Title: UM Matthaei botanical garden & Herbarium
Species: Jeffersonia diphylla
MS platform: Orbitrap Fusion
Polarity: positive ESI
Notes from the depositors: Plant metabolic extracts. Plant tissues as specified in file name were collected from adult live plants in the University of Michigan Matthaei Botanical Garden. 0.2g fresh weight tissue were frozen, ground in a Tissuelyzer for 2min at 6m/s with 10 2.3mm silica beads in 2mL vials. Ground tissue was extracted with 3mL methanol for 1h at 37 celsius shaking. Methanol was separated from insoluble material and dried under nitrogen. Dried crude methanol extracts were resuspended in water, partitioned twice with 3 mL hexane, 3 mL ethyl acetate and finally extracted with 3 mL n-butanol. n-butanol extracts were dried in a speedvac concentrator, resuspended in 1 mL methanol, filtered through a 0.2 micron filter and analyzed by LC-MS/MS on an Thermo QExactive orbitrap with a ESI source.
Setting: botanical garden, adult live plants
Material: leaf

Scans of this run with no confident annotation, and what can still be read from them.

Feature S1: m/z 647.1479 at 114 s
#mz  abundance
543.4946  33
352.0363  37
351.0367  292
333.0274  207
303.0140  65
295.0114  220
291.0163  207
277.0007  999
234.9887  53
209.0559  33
Tentative formulas, best first: C27H32KN2O14+ 0.10.

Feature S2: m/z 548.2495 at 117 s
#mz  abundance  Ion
548.2505  999  C28H38NO10+ precursor
386.1236  155  C20H20NO7+ loss of C8H18O3
368.1138  64
300.1597  320  C18H22NO3+
269.1173  85  C17H17O3+
257.1161  26
192.1017  22  C11H14NO2+
145.0498  28  C6H9O4+
127.0392  46  C6H7O3+
85.0292  23  C4H5O2+
Ion formula probably C28H38NO10+. Another ion of the same compound would help confirm this. (p = 0.65)

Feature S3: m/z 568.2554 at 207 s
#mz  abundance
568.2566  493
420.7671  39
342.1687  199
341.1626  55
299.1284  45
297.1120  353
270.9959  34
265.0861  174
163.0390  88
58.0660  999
Tentative formulas, best first: C31H38NO9+ 0.35; C28H42NO9S+ 0.12. By mass alone: 58.0660 C3H8N+.
